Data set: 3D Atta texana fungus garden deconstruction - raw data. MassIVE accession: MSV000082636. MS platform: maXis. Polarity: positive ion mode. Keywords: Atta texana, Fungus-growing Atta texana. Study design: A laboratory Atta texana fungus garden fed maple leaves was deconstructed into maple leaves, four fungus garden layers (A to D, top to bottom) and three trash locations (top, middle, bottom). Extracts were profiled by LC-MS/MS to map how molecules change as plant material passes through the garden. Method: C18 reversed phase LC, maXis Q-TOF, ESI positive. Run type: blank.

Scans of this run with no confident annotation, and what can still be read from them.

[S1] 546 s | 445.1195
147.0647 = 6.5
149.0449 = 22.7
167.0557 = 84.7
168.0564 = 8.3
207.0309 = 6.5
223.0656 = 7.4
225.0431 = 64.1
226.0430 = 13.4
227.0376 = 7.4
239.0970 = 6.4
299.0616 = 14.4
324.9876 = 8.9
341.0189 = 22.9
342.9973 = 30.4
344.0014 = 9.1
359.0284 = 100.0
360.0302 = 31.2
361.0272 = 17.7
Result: Reads as siloxane background ion.

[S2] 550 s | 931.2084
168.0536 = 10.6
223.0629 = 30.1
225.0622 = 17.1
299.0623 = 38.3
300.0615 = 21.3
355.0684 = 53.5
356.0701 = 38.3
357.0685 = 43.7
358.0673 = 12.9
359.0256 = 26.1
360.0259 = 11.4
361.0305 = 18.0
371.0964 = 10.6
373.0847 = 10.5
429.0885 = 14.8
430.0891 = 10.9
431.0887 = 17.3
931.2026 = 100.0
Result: Reads as siloxane background ion.

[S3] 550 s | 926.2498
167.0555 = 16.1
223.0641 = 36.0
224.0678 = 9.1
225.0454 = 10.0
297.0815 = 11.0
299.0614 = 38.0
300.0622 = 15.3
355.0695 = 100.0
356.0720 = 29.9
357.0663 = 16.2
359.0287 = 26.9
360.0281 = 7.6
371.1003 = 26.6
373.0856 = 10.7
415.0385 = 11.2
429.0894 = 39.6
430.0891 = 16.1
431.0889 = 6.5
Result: Reads as siloxane background ion.

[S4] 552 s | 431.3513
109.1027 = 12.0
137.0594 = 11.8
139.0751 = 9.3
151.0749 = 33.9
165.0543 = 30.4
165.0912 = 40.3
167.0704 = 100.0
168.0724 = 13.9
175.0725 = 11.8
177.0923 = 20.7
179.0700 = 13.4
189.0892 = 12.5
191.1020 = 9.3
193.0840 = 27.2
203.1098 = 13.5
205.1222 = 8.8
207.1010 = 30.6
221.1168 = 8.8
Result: Likely formula C28H46O3 ([M+H]+, ion C28H47O3+).
Ranked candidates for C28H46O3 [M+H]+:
CC1=C(C)C2=C(CCC(C)(CCCC(C)CCCC(C)CCCC(C)C)O2)C(=O)C1=O 11%
CC(=CCC1=C(O)C(C)=C(C)C(=O)C1=O)CCCC(C)CCCC(C)CCCC(C)C 6%
Cc1c(O)cc2c(c1C)OC(C)(CCCC(C)CCCC(C)CCCC(C)C)CC2=O 5%
Cc1c(O)cc2c(c1C=O)OC(C)(CCCC(C)CCCC(C)CCCC(C)C)CC2 3%
something else 75%

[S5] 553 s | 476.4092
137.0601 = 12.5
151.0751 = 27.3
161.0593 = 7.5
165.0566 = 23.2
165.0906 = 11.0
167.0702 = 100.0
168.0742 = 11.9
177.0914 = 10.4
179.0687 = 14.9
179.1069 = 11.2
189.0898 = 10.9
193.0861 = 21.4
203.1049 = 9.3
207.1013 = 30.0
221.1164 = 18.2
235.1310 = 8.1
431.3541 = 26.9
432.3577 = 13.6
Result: Best ion formula, uncertain: C30H54NO3+. This scan alone may not settle the call.

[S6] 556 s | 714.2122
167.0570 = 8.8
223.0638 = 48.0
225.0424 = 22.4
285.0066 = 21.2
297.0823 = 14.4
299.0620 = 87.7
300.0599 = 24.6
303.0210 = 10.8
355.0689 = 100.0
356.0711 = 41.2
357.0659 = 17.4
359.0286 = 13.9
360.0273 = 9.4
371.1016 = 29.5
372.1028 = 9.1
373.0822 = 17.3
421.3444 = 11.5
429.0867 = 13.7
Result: Reads as siloxane background ion.

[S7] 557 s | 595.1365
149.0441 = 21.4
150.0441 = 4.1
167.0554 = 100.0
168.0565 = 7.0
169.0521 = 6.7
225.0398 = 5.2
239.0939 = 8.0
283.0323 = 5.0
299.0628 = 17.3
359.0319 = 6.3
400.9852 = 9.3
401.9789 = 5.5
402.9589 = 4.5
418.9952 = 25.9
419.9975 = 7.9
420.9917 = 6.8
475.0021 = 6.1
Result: Reads as siloxane background ion.

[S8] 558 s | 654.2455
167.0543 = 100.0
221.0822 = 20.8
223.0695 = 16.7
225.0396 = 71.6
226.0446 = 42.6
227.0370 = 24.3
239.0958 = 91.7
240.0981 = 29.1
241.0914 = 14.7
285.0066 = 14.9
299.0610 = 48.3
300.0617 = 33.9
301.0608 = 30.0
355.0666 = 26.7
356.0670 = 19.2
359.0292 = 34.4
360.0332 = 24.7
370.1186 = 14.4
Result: Reads as siloxane background ion.

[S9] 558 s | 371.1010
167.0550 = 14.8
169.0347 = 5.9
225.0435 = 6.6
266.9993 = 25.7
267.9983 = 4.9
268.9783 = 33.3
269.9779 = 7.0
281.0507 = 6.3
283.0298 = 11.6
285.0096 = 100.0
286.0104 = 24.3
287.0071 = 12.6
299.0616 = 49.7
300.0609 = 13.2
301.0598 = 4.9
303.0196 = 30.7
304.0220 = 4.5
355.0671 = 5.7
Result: Reads as siloxane background ion.

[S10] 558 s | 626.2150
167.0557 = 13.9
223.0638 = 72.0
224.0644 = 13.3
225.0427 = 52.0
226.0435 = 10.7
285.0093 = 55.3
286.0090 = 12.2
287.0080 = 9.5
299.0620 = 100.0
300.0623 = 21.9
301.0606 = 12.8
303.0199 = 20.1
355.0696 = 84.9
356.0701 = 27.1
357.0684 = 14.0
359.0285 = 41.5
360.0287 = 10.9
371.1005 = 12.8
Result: Reads as siloxane background ion.

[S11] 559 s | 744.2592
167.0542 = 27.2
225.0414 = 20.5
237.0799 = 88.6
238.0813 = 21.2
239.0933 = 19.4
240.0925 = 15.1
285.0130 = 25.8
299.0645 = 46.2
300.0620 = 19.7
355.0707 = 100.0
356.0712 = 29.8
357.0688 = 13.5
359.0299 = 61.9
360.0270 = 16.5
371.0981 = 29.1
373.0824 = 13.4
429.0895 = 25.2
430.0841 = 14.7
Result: Reads as siloxane background ion.

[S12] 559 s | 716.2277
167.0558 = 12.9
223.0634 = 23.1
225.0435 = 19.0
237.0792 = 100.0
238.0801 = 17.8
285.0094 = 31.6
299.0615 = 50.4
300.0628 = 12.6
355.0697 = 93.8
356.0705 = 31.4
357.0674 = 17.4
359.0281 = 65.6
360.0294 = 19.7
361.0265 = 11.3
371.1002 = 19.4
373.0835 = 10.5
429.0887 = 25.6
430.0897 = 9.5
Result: Reads as siloxane background ion.

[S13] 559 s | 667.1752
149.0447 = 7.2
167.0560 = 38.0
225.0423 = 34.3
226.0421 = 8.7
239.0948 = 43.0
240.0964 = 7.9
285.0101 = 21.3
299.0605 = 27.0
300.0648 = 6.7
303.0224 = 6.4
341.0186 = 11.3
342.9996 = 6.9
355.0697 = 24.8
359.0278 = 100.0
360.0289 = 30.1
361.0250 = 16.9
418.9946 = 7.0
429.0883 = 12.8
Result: Reads as siloxane background ion.

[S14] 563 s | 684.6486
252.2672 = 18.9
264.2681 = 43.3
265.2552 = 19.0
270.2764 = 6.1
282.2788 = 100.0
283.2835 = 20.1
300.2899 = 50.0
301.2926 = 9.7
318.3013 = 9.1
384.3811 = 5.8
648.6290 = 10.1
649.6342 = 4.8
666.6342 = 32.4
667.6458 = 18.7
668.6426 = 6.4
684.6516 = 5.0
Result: Mass differences fit 2 H2O to 648.6290. Main product ions: 648.6290 C42H82NO3+, 318.3013 C18H40NO3+, 300.2899 C18H38NO2+, 282.2788 C18H36NO+, 264.2681 C18H34N+, 252.2672 C17H34N+. A weak lead: Cer 42:0;O4, C42H85NO5, [M+H]+.

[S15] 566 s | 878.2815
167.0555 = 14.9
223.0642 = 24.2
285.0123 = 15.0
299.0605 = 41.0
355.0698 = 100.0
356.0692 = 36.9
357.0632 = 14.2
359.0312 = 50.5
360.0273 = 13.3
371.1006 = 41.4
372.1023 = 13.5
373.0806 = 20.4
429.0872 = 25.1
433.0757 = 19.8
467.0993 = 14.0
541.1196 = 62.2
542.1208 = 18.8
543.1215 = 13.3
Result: Reads as siloxane background ion.

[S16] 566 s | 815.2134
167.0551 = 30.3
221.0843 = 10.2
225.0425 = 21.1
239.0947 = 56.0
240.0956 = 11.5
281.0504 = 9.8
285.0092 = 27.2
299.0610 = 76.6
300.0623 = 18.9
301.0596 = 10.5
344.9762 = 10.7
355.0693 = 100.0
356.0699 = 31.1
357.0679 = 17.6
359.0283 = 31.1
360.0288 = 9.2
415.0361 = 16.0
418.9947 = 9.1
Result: Reads as siloxane background ion.

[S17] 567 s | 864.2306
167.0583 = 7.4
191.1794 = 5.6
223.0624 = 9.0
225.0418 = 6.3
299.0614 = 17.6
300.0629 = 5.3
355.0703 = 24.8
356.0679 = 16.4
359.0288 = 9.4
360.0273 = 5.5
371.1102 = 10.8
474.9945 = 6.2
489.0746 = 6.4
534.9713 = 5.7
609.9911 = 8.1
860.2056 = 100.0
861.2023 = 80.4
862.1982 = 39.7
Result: Reads as siloxane background ion. This scan alone may not settle the call.

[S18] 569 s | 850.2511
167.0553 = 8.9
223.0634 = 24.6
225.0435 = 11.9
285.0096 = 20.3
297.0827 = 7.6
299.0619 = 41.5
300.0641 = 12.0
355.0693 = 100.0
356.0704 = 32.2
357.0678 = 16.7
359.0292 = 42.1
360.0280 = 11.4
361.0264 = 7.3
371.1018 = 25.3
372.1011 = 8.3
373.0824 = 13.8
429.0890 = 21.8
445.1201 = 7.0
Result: Reads as siloxane background ion.

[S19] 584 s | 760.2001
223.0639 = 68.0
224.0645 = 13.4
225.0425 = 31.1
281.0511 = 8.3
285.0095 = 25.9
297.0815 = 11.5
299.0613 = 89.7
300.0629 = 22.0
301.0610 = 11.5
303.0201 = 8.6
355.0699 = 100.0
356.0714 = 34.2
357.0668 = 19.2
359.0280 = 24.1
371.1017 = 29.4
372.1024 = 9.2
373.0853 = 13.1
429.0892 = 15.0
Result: Reads as siloxane background ion.

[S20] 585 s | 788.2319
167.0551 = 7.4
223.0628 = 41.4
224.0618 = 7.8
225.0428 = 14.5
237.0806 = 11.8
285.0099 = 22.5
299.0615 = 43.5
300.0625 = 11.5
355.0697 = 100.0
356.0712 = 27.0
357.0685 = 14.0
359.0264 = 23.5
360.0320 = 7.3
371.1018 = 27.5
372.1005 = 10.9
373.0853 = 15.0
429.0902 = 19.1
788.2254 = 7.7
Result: Reads as siloxane background ion.

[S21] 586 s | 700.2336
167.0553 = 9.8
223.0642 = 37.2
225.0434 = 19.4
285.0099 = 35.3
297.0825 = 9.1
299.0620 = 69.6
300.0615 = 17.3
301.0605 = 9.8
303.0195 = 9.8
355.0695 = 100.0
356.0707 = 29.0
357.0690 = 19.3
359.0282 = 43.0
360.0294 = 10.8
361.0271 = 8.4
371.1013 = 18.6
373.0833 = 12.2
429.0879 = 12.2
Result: Reads as siloxane background ion.

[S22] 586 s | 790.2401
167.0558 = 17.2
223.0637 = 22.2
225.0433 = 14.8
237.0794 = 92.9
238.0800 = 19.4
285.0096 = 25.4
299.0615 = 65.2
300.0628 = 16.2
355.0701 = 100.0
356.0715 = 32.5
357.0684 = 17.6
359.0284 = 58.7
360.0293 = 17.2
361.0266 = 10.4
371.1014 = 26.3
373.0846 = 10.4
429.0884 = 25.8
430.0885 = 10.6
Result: Reads as siloxane background ion.

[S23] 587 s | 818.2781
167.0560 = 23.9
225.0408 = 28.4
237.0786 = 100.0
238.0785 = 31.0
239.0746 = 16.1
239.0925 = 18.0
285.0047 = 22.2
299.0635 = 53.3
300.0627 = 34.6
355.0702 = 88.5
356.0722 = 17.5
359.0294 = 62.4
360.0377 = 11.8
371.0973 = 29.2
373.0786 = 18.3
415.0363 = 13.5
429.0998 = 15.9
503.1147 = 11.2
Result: Reads as siloxane background ion.

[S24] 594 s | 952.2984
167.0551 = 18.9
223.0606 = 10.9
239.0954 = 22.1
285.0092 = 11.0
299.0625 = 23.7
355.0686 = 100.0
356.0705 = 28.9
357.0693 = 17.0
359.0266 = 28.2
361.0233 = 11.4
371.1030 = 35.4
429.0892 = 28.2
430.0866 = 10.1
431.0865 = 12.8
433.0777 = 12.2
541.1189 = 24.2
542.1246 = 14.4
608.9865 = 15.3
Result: Reads as siloxane background ion. This scan alone may not settle the call.

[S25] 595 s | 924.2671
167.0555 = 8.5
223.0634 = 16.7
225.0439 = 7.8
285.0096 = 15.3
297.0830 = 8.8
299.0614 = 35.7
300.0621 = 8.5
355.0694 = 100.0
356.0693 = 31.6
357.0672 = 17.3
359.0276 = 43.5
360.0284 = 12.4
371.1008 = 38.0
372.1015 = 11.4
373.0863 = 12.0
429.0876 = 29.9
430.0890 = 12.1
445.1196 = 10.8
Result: Reads as siloxane background ion.
